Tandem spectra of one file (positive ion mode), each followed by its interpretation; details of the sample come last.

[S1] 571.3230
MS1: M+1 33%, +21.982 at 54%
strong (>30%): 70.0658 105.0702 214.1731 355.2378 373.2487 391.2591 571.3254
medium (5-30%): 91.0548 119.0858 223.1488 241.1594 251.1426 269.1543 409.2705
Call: Mass differences fit C6H10O5 to 409.2705. Low-mass fragments fit 119.0858 C9H11+, 105.0702 C8H9+, 91.0548 C7H7+, 70.0658 C4H8N+. No formula scored well. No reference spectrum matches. Retention time: 5.5 min. Collision energy 40.

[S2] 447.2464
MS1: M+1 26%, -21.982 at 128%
strong (>30%): 447.2472 [C22H36N2NaO6+ precursor]
medium (5-30%): 429.2362 [C22H34N2NaO5+]
weak (<5%): 70.0658 [C4H8N+] 72.0813 [C4H10N+] 81.0705 [C6H9+] 127.0848 [C4H12N2NaO+] 197.1171 [C11H17O3+] 209.0907 [C8H14N2NaO3+] 300.9640 315.1569 347.0951 361.1732 [C17H26N2NaO5+] 411.2849 429.2964
Call: C22H36N2NaO6+; most likely C22H36N2O6 as [M+Na]+. No structure assigned. Confidence 0.77. Retention time: 5.5 min. Collision energy 40.

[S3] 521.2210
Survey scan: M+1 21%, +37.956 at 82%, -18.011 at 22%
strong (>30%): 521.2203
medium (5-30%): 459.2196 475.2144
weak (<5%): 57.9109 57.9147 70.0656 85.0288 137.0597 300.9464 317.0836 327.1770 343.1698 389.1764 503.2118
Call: Mass differences fit H2O to 503.2118. Low-mass fragments fit 85.0288 C4H5O2+, 70.0656 C4H8N+. No formula scored well. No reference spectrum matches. Retention time: 5.5 min. Collision energy 40.

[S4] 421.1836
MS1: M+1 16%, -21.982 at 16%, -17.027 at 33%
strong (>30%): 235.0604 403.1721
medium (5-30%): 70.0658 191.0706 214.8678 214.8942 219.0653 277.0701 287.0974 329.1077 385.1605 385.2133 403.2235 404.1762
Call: Low-mass fragments fit 70.0658 C4H8N+. No formula scored well. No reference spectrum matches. Retention time: 5.5 min. Collision energy 40.

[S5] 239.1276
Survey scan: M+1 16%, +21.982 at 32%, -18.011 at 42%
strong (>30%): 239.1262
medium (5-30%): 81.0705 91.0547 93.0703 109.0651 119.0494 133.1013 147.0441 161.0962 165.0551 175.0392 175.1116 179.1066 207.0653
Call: Mass differences fit C2H4O2 to 179.1066, CH2O2 + H2O to 175.1116, C6H10O4 to 93.0703. Low-mass fragments fit 133.1013 C10H13+, 109.0651 C7H9O+, 93.0703 C7H9+, 91.0547 C7H7+, 81.0705 C6H9+. No formula scored well. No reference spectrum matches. Retention time: 5.5 min. Collision energy 40.

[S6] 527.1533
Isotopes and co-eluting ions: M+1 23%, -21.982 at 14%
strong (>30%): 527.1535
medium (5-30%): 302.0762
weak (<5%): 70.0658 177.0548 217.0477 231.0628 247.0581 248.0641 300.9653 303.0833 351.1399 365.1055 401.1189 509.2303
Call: Low-mass fragments fit 70.0658 C4H8N+. Ranked ion formulas (unconfirmed): C26H24N4NaO7+ (84% of fragment height). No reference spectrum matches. Retention time: 5.5 min. Collision energy 40.

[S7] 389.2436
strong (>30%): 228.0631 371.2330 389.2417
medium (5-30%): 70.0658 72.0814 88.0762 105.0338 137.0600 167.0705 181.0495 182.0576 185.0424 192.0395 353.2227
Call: Best ion formula, uncertain: C22H33N2O4+. Another ion of the same compound would help confirm this. The spectrum may be mixed. Retention time: 5.5 min. Collision energy 40.

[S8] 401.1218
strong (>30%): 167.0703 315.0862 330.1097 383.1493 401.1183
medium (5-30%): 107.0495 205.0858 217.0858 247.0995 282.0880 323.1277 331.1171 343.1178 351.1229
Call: Likely metal adduct ion. Confidence 0.50. The spectrum may be mixed. Retention time: 5.5 min. Collision energy 40.

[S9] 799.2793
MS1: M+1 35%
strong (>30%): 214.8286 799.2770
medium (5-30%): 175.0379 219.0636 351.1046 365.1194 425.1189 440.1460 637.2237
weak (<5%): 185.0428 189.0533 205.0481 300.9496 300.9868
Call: No formula scored well. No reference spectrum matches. Retention time: 5.5 min. Collision energy 40.

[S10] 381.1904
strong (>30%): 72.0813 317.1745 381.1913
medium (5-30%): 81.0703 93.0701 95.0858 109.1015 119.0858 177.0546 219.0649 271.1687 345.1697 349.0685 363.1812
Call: Mass differences fit H2O to 363.1812, 2 H2O to 345.1697, CH2O2 + H2O to 317.1745. Low-mass fragments fit 119.0858 C9H11+, 109.1015 C8H13+, 95.0858 C7H11+, 93.0701 C7H9+, 81.0703 C6H9+, 72.0813 C4H10N+. No formula scored well. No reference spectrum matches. The spectrum may be mixed. Retention time: 5.5 min. Collision energy 40.

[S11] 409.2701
strong (>30%): 70.0658 [C4H8N+] 72.0814 [C4H10N+] 233.0786 373.2491 [C22H33N2O3+] 391.2592 [C22H35N2O4+] 409.2690 [C22H37N2O5+ precursor]
medium (5-30%): 79.0541 [C6H7+] 105.0694 [C8H9+] 218.1160 234.0808 235.1419 275.0892 300.9514 355.2375 [C22H31N2O2+]
Call: Best ion formula, uncertain: C22H37N2O5+. Confidence 0.66. The spectrum may be mixed. Retention time: 5.5 min. Collision energy 40.

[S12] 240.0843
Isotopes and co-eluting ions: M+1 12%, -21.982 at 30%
strong (>30%): 196.0945 [C8H15NNaO3+] 240.0842 [C9H15NNaO5+ precursor]
medium (5-30%): 127.0002 [C3H4NaO4+]
weak (<5%): 58.0657 [C3H8N+] 69.0339 [C4H5O+] 81.0704 [C6H9+] 93.0702 [C7H9+] 107.0855 [C8H11+] 148.0474 154.0840 [C6H13NNaO2+] 167.0703 [C9H11O3+] 180.1100 196.1152 208.0683
Call: C9H15NNaO5+; most likely C9H15NO5 as [M+Na]+. No structure assigned. Class: Carboxylic acids and derivatives. Confidence 0.75. Retention time: 5.5 min. Collision energy 40.
Ranked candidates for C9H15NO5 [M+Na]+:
2-[(2-carboxyacetyl)amino]-3-methylpentanoic acid, CCC(C)C(NC(=O)CC(=O)O)C(=O)O (in silico) 0.07
2-[(2-carboxyacetyl)amino]-4-methylpentanoic acid, CC(C)CC(NC(=O)CC(=O)O)C(=O)O (in silico) 0.05
none of these 0.88

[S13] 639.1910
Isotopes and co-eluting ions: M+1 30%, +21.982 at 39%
strong (>30%): 331.0810 [C17H15O7+]
medium (5-30%): 205.0471 270.0524 315.0494 316.0565 493.1336 [C23H25O12+]
weak (<5%): 85.0289 [C4H5O2+] 332.0846
Call: [M+H]+ of C29H34O16; a weak lead is Tricin 7-rutinoside, COc1cc(-c2cc(=O)c3c(O)cc(OC4OC(COC5OC(C)C(O)C(O)C5O)C(O)C(O)C4O)cc3o2)cc(OC)c1O or something close to it. Class: Flavonoids. Confidence 0.53. Retention time: 5.5 min. Collision energy 40.
Ranked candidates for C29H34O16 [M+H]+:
Tricin 7-rutinoside, COc1cc(-c2cc(=O)c3c(O)cc(OC4OC(COC5OC(C)C(O)C(O)C5O)C(O)C(O)C4O)cc3o2)cc(OC)c1O 0.34
none of these 0.66

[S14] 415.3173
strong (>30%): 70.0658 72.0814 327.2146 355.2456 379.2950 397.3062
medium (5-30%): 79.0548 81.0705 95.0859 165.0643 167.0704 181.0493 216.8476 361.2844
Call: Low-mass fragments fit 95.0859 C7H11+, 81.0705 C6H9+, 79.0548 C6H7+, 72.0814 C4H10N+, 70.0658 C4H8N+. No formula scored well. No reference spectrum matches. The spectrum may be mixed. Retention time: 5.5 min. Collision energy 40.

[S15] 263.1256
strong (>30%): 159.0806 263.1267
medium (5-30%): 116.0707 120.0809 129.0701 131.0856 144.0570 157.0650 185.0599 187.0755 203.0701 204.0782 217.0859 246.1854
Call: Low-mass fragments fit 120.0809 C8H10N+, 116.0707 C5H10NO2+. No formula scored well. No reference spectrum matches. The spectrum may be mixed. Retention time: 5.5 min. Collision energy 40.

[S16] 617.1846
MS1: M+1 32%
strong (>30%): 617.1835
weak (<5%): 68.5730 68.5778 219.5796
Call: Best ion formula, uncertain: C28H34NaO14+. Another ion of the same compound would help confirm this. Retention time: 5.5 min. Collision energy 40.

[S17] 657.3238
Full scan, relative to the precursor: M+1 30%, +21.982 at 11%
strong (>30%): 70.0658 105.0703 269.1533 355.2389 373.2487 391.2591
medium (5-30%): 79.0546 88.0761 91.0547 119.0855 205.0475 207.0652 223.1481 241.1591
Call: Low-mass fragments fit 119.0855 C9H11+, 105.0703 C8H9+, 91.0547 C7H7+, 88.0761 C4H10NO+, 79.0546 C6H7+, 70.0658 C4H8N+. Ranked ion formulas (unconfirmed): C31H49N2O13+ (88% of fragment height). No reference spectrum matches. Retention time: 5.5 min. Collision energy 40.

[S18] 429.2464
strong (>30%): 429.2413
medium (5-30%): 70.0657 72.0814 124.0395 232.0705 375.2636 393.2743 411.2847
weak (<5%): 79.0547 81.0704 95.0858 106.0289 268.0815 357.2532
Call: Low-mass fragments fit 124.0395 C6H6NO2+, 95.0858 C7H11+, 81.0704 C6H9+, 79.0547 C6H7+, 72.0814 C4H10N+, 70.0657 C4H8N+. No formula scored well. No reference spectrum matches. The spectrum may be mixed. Retention time: 5.5 min. Collision energy 40.

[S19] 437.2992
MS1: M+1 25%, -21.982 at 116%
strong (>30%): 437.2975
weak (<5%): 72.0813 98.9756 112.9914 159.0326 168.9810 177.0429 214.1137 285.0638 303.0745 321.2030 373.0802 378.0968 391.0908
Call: Low-mass fragments fit 72.0813 C4H10N+. No formula scored well. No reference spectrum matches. Retention time: 5.5 min. Collision energy 40.

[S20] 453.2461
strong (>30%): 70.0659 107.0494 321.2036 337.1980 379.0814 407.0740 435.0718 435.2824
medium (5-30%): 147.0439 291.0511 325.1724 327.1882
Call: Mass differences fit C5H8O4 to 321.2036. Low-mass fragments fit 107.0494 C7H7O+, 70.0659 C4H8N+. No formula scored well. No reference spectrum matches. The spectrum may be mixed. Retention time: 5.5 min. Collision energy 40.

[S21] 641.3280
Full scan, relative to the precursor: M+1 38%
strong (>30%): 72.0814 [C4H10N+] 105.0702 [C8H9+] 340.2261 357.2537 [C22H33N2O2+] 375.2636
medium (5-30%): 70.0658 [C4H8N+] 79.0548 [C6H7+] 91.0547 [C7H7+] 167.0705 [C9H11O3+] 181.0495 [C9H9O4+] 251.1431 [C18H19O+] 269.1538 [C18H21O2+] 333.0855 641.3360 [C32H45N6O8+ precursor]
Call: Best ion formula, uncertain: C32H45N6O8+. The call may need more than this one scan. Confidence 0.55. Retention time: 5.5 min. Collision energy 40.

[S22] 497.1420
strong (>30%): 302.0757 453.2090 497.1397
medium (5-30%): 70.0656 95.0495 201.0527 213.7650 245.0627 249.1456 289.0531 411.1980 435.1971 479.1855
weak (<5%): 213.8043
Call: Best ion formula, uncertain: C24H26NaO10+. The call may need more than this one scan. The spectrum may be mixed. Retention time: 5.5 min. Collision energy 40.

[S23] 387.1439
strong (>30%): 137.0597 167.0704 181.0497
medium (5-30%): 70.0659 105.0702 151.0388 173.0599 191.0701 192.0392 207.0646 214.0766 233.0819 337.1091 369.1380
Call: Low-mass fragments fit 105.0702 C8H9+, 70.0659 C4H8N+. No formula scored well. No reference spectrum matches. The spectrum may be mixed. Retention time: 5.5 min. Collision energy 40.

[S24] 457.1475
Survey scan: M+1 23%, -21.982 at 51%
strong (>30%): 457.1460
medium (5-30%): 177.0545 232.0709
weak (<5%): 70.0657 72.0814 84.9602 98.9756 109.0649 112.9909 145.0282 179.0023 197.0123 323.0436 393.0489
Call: Low-mass fragments fit 109.0649 C7H9O+, 72.0814 C4H10N+, 70.0657 C4H8N+. No formula scored well. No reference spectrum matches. Retention time: 5.5 min. Collision energy 40.

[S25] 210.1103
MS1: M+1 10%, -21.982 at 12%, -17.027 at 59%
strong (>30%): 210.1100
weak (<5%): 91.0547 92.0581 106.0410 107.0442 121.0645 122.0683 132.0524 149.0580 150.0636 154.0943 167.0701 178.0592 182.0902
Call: No formula scored well. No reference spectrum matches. Retention time: 5.5 min. Collision energy 40.

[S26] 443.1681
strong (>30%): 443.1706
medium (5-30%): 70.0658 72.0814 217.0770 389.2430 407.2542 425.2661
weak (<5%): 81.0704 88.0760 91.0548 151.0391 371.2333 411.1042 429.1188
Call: Low-mass fragments fit 91.0548 C7H7+, 88.0760 C4H10NO+, 81.0704 C6H9+, 72.0814 C4H10N+, 70.0658 C4H8N+. No formula scored well. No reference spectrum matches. The spectrum may be mixed. Retention time: 5.5 min. Collision energy 40.

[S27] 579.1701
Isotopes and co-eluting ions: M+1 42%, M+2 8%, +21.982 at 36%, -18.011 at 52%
strong (>30%): 271.0598 [C15H11O5+]
medium (5-30%): 433.1125 [C21H21O10+]
weak (<5%): 72.0823 417.3276
Call: [M+H]+ of C27H30O14; a weak lead is Isorhoifolin, CC1OC(OCC2OC(Oc3cc(O)c4c(=O)cc(-c5ccc(O)cc5)oc4c3)C(O)C(O)C2O)C(O)C(O)C1O or something close to it. Confidence 0.65. Retention time: 5.5 min. Collision energy 40.
Ranked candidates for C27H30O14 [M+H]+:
Isorhoifolin, CC1OC(OCC2OC(Oc3cc(O)c4c(=O)cc(-c5ccc(O)cc5)oc4c3)C(O)C(O)C2O)C(O)C(O)C1O 0.65
none of these 0.35

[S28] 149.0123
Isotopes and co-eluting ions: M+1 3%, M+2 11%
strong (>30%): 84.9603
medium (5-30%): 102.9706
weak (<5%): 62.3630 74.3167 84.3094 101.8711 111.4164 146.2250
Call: Likely calcium adduct ion: CaC3H9O4+. A better scan would help confirm this. Confidence 0.94. Retention time: 5.5 min. Collision energy 40.

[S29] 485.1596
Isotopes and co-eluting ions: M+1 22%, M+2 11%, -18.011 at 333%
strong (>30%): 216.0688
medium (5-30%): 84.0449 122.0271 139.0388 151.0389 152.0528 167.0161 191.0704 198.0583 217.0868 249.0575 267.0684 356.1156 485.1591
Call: Low-mass fragments fit 84.0449 C4H6NO+. No formula scored well. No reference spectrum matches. Retention time: 5.5 min. Collision energy 40.

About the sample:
Species: Triticum aestivum
MS platform: Thermo Q Exactive HF-X Orbitrap
Material: grain
Method: positive polarity, C18
Strain: Zhoumai 22
Extract: 80% methanol
This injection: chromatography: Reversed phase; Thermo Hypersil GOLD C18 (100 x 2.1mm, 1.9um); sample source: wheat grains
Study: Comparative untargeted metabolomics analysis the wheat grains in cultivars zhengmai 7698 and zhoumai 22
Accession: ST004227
